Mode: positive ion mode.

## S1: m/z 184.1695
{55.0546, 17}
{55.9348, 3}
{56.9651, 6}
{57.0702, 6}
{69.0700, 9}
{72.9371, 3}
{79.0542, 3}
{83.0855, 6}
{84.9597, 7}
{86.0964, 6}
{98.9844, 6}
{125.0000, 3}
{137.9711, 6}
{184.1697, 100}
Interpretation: Likely formula C11H21NO ([M+H]+, ion C11H22NO+). Retention time: 732 s.
Peak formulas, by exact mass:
55.0546: C4H7+
57.0702: C4H9+
69.0700: C5H9+
79.0542: C6H7+
83.0855: C6H11+
86.0964: C5H12N+
184.1697: C11H22NO+ precursor

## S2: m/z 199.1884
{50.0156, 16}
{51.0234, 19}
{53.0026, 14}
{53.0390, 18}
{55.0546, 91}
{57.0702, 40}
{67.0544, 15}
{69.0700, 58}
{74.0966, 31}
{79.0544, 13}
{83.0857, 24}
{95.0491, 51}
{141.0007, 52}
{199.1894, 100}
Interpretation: Likely formula C12H23NO ([M+H]+, ion C12H24NO+). The selected precursor is its M+1 isotope peak. Retention time: 732 s.

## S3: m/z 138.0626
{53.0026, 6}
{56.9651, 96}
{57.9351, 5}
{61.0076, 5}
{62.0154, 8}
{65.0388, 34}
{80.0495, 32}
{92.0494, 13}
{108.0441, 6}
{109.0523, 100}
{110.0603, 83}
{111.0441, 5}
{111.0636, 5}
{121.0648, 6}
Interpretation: Formula: undetermined. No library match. Retention time: 732 s.

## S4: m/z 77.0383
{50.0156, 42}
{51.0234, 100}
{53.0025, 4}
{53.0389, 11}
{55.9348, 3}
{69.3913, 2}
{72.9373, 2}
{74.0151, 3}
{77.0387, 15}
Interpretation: Best ion formula, uncertain: C6H5+. Retention time: 732 s.
Chance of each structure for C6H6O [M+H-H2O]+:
0.40 Phenol, Oc1ccccc1
0.60 none of these
Peak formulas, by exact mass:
50.0156: C4H2+•
51.0234: C4H3+
77.0387: C6H5+ precursor

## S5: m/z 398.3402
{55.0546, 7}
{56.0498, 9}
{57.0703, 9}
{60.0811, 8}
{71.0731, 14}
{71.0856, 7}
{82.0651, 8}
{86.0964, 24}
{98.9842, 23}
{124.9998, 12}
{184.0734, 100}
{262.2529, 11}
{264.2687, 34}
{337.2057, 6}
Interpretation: By mass alone: 86.0964 C5H12N+, 82.0651 C5H8N+, 71.0856 C5H11+, 60.0811 C3H10N+, 57.0703 C4H9+, 56.0498 C3H6N+, 55.0546 C4H7+. Formula: undetermined. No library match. Retention time: 733 s.

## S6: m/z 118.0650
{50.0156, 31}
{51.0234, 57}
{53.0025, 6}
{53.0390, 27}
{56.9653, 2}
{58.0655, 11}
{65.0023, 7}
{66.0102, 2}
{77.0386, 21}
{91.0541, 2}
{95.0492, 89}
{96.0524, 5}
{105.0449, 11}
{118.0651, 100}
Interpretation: Composition C8H8N+; not identified further. Retention time: 734 s.
Peak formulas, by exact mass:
50.0156: C4H2+•
51.0234: C4H3+
53.0390: C4H5+
77.0386: C6H5+
118.0651: C8H8N+ precursor

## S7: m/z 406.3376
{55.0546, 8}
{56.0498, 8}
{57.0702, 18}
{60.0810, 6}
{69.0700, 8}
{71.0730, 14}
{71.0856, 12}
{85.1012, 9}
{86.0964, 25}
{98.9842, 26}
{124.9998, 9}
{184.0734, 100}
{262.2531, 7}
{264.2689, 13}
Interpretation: By mass alone: 86.0964 C5H12N+, 85.1012 C6H13+, 71.0856 C5H11+, 69.0700 C5H9+, 60.0810 C3H10N+, 57.0702 C4H9+, 56.0498 C3H6N+, 55.0546 C4H7+. Formula: undetermined. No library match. Retention time: 735 s.

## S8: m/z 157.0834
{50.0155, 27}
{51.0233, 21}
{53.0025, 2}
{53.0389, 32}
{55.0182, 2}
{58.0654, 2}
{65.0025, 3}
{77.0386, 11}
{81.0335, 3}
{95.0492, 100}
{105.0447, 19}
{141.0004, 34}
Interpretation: Formula: undetermined. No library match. Retention time: 735 s.

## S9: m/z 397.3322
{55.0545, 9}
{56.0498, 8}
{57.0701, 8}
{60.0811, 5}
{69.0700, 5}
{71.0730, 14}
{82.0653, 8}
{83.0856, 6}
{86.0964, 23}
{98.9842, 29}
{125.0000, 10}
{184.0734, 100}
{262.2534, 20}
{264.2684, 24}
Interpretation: By mass alone: 86.0964 C5H12N+, 83.0856 C6H11+, 82.0653 C5H8N+, 69.0700 C5H9+, 60.0811 C3H10N+, 57.0701 C4H9+, 56.0498 C3H6N+, 55.0545 C4H7+. Formula: undetermined. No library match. Retention time: 735 s.

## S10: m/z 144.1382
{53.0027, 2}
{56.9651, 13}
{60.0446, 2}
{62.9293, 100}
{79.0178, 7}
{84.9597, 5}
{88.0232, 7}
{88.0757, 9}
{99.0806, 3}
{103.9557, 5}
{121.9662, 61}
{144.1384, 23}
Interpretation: Composition C8H18NO+; not identified further. This scan alone may not settle the call. Much of the strong signal is not assigned to this ion. Retention time: 736 s.

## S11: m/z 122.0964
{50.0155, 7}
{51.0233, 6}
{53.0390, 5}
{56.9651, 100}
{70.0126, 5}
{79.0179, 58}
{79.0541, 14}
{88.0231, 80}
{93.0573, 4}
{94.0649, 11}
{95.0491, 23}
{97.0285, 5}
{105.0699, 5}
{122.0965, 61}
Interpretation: Best ion formula, uncertain: C8H12N+. This spectrum alone may not be enough to confirm it. Much of the strong signal is not assigned to this ion. Retention time: 736 s.

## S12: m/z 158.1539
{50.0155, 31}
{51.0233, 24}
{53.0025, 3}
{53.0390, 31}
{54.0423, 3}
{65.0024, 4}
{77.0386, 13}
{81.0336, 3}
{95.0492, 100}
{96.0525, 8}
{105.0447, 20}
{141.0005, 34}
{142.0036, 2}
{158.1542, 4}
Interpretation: Formula: undetermined. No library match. Retention time: 736 s.

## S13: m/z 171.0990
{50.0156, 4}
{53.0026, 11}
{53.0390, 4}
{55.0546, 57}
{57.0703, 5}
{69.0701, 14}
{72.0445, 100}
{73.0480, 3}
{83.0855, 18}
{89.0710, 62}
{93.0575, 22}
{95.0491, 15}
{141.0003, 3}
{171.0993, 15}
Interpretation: Best ion formula, uncertain: C12H12N+. The selected precursor is its M+1 isotope peak. Retention time: 737 s.

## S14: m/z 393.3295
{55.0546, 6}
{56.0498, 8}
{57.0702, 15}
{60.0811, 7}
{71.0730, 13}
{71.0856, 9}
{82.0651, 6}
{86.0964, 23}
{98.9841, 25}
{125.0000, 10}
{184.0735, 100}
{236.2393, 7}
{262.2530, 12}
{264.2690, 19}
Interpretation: By mass alone: 86.0964 C5H12N+, 82.0651 C5H8N+, 71.0856 C5H11+, 60.0811 C3H10N+, 57.0702 C4H9+, 56.0498 C3H6N+, 55.0546 C4H7+. Formula: undetermined. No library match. Retention time: 737 s.

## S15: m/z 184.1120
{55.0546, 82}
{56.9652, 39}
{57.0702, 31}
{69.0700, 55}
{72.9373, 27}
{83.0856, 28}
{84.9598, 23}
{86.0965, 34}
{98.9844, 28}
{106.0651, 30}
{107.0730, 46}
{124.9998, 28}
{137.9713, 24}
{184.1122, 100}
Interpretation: Likely formula C13H13N ([M+H]+, ion C13H14N+). Retention time: 737 s.

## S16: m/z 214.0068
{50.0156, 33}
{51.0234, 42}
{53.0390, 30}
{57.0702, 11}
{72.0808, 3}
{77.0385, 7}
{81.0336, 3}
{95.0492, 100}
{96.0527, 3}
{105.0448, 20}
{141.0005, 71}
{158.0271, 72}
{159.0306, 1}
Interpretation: Formula: undetermined. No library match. Retention time: 738 s.

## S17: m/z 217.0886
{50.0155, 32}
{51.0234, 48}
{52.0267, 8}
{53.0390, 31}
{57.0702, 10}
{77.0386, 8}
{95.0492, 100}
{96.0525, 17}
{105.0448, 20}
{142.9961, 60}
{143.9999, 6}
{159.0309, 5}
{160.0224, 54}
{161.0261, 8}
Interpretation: By mass alone: 57.0702 C4H9+, 53.0390 C4H5+, 51.0234 C4H3+. Formula: undetermined. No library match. Retention time: 739 s.

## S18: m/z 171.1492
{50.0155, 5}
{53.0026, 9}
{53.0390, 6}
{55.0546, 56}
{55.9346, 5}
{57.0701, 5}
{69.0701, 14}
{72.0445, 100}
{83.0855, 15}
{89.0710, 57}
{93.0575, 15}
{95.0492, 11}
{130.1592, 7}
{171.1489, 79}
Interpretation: Likely formula C9H18N2O ([M+H]+, ion C9H19N2O+). This scan alone may not settle the call. Retention time: 739 s.
Chance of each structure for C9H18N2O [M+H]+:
0.28 3-Cyclohexyl-1,1-dimethylurea, CN(C)C(=O)NC1CCCCC1
0.03 N,N,4,4,6-pentamethyl-5,6-dihydro-1,3-oxazin-2-amine, CC1CC(C)(C)N=C(N(C)C)O1
0.69 none of these
Peak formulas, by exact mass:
53.0026: C3HO+
53.0390: C4H5+
55.0546: C4H7+
57.0701: C4H9+
69.0701: C5H9+
72.0445: C3H6NO+
83.0855: C6H11+
89.0710: C3H9N2O+
93.0575: C6H7N+•
171.1489: C9H19N2O+ precursor

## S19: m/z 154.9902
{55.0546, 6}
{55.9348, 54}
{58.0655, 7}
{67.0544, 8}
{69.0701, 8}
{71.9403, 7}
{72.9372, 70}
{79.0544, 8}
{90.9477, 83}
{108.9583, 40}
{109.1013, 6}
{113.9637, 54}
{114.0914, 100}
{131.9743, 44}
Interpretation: Likely inorganic or metal-containing ion. Retention time: 741 s.

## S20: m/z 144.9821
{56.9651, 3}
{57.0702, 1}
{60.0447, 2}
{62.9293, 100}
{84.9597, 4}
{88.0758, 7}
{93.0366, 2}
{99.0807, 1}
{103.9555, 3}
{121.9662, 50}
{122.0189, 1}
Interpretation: Likely inorganic or metal-containing ion. Retention time: 742 s.

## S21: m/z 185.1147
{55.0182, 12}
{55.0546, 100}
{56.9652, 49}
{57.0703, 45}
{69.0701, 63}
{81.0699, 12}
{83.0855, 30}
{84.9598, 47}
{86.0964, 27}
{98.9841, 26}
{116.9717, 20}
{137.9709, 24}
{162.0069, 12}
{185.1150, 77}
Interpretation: Best ion formula, uncertain: C13H14N+. The selected precursor is its M+1 isotope peak. Retention time: 743 s.

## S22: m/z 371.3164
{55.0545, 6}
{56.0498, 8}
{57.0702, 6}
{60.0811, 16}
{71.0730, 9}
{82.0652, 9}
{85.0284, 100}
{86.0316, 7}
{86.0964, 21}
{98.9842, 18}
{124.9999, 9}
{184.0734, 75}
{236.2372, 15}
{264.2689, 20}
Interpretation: By mass alone: 86.0964 C5H12N+, 85.0284 C4H5O2+, 82.0652 C5H8N+, 60.0811 C3H10N+, 57.0702 C4H9+, 56.0498 C3H6N+, 55.0545 C4H7+. Formula: undetermined. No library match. Retention time: 744 s.

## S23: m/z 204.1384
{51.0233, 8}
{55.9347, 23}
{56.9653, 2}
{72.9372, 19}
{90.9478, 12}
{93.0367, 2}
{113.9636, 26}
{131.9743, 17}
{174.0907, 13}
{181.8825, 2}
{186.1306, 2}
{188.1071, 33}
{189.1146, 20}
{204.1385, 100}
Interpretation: Best ion formula, uncertain: C13H18NO+. This spectrum alone may not be enough to confirm it. Retention time: 744 s.

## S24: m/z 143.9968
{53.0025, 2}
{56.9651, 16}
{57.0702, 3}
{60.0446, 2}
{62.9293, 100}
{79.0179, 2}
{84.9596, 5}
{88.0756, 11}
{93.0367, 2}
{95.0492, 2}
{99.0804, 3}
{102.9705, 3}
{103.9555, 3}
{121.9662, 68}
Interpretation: Likely inorganic or metal-containing ion. Retention time: 744 s.

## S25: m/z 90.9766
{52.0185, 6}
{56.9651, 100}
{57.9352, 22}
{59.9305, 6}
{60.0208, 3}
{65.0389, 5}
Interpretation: Likely inorganic or metal-containing ion. Retention time: 745 s.

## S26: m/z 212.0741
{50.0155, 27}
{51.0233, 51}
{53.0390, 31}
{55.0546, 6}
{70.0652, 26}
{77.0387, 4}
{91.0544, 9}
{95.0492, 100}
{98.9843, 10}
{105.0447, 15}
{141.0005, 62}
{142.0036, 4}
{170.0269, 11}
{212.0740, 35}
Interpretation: Best ion formula, uncertain: C10H14NO2S+. Retention time: 745 s.
Chance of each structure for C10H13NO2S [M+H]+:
0.44 1-(benzenesulfonyl)pyrrolidine, O=S(=O)(c1ccccc1)N1CCCC1
0.56 none of these
Peak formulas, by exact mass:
50.0155: C4H2+•
51.0233: C4H3+
53.0390: C4H5+
55.0546: C4H7+
70.0652: C4H8N+
77.0387: C6H5+
91.0544: C7H7+
95.0492: C6H7O+
141.0005: C6H5O2S+
170.0269: C7H8NO2S+
212.0740: C10H14NO2S+ precursor

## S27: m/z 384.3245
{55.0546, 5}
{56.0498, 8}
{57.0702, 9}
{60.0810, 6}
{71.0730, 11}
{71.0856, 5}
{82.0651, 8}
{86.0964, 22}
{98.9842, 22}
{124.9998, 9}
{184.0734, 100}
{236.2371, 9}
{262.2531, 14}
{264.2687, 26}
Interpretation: By mass alone: 86.0964 C5H12N+, 82.0651 C5H8N+, 71.0856 C5H11+, 60.0810 C3H10N+, 57.0702 C4H9+, 56.0498 C3H6N+. Formula: undetermined. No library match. Retention time: 746 s.

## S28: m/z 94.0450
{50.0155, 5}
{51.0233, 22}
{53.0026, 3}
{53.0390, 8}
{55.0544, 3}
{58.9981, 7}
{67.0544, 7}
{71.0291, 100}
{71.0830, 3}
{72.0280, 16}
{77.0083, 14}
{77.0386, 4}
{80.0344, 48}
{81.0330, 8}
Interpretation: Formula: undetermined. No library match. Retention time: 746 s.

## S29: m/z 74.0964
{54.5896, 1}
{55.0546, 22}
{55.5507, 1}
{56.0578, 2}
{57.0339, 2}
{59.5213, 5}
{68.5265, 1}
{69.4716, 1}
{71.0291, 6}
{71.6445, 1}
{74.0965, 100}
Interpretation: Best ion formula, uncertain: C4H12N+. Retention time: 747 s.

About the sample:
Organism or sample type: Homo sapiens
Instrument: Q Exactive
Clinical group: first episode psychosis
Material: plasma
Dataset: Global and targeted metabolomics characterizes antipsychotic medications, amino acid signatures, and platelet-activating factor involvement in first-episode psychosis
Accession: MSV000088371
